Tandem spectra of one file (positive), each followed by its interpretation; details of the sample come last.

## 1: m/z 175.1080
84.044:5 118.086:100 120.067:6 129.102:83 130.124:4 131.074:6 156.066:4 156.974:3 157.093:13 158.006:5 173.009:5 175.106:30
Tentatively Gly-Val, CC(C)C(NC(=O)CN)C(=O)O or a related isomer (C7H14N2O3, [M+H]+). Likely class: Carboxylic acids and derivatives. Confidence 0.60. Observed at 38 s.
Chance of each structure for C7H14N2O3 [M+H]+: Gly-Val, CC(C)C(NC(=O)CN)C(=O)O 60%; none of these 40%
Peaks: 175.106 C7H15N2O3+ (precursor); 129.102 C6H13N2O+ (CH2O2 lost); 118.086 C5H12NO2+ (C2H3NO lost); 84.044 C4H6NO+ (C3H9NO2 lost)

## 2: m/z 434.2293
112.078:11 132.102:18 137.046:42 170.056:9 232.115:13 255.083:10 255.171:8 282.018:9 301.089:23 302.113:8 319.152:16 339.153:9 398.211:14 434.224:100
Low-mass fragments fit 170.056 C6H8N3O3+, 132.102 C6H14NO2+. No formula scored well. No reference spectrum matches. Observed at 37 s.

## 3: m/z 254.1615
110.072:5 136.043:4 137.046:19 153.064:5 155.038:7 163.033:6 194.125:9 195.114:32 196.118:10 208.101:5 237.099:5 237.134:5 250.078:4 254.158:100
Mass differences fit NH3 to 237.134. Low-mass fragments fit 137.046 C5H5N4O+. No formula scored well. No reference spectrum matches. Observed at 50 s.

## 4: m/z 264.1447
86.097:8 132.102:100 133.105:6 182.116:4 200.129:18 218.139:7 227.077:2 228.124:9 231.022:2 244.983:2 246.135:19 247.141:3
Likely formula C11H21NO6 ([M+H]+, ion C11H22NO6+). A better scan would help confirm this. Confidence 0.85. Observed at 37 s.
Chance of each structure for C11H21NO6 [M+H]+: CC(C)CC(NCC(=O)C(O)C(O)CO)C(=O)O 16%; CC(C)CC(NCC1(O)OCC(O)C1O)C(=O)O (in silico) 4%; none of these 80%
Peaks: 218.139 C10H20NO4+ (CH2O2 lost); 132.102 C6H14NO2+; 86.097 C5H12N+

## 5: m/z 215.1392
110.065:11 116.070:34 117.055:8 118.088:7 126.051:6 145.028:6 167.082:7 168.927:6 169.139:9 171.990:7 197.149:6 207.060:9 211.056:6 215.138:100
The ion is C10H19N2O3+. A better scan would help confirm this. Observed at 36 s.

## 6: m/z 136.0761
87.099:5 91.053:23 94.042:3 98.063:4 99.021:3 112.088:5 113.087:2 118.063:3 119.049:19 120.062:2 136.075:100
The ion is C8H10NO+. A better scan would help confirm this. Observed at 35 s.

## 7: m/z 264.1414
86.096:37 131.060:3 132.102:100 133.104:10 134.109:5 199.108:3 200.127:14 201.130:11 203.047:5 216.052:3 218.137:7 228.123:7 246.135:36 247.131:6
Low-mass fragments fit 86.096 C5H12N+. Possible markers: 86.096 (leucine or isoleucine immonium). No formula scored well. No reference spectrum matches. Observed at 39 s.

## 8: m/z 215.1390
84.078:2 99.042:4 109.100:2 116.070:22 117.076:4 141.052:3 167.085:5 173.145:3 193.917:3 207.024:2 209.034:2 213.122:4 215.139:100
Likely formula C10H18N2O3 ([M+H]+, ion C10H19N2O3+). Observed at 41 s.

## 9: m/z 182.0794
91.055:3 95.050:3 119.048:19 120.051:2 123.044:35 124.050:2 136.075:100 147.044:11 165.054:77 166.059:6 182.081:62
Low-mass fragments fit 136.075 C8H10NO+, 123.044 C7H7O2+. Possible markers: 136.075 (tyrosine immonium). No formula scored well. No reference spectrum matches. Observed at 33 s.

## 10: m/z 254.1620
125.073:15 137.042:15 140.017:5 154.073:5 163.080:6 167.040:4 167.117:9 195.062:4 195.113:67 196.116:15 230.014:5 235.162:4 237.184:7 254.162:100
Tentative composition C11H20N5O2+. A better scan would help confirm this. Confidence 0.73. Observed at 47 s.
Chance of each structure for C11H19N5O2 [M+H]+: Verpacamide A, NC(N)=NCCCC1NC(=O)C2CCCN2C1=O 29%; none of these 71%
Peaks: 254.162 C11H20N5O2+ (precursor); 195.113 C10H15N2O2+ (CH5N3 lost); 167.117 C9H15N2O+ (C2H5N3O lost)

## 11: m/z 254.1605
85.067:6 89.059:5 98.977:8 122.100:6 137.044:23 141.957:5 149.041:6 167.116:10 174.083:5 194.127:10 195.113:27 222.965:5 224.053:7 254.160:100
Tentative composition C11H20N5O2+. A better scan would help confirm this. Observed at 51 s.

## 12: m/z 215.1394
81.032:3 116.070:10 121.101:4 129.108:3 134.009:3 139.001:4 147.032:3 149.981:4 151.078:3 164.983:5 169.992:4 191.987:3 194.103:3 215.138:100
The ion is C10H19N2O3+. A better scan would help confirm this. Observed at 45 s.

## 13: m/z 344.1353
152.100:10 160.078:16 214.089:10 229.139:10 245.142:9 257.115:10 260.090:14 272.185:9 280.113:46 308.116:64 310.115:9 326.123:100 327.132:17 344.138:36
Tentative composition C15H22NO8+. A better scan would help confirm this. Observed at 43 s.

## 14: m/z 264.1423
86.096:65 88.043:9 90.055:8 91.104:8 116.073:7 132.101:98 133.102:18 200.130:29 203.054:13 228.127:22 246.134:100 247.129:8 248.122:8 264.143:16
Low-mass fragments fit 132.101 C6H14NO2+, 86.096 C5H12N+. Possible markers: 86.096 (leucine or isoleucine immonium). No formula scored well. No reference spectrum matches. Observed at 41 s.

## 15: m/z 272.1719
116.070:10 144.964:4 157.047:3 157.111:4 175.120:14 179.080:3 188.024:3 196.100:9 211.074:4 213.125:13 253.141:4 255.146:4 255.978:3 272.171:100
Tentative composition C11H22N5O3+. This ion alone may not settle the call. Observed at 35 s.

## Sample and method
Source: Homo sapiens
MS platform: maXis
Study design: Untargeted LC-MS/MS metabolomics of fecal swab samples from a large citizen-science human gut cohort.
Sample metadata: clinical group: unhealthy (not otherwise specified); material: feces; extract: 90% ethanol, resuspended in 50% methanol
Data set: AmericanGut3K dataset
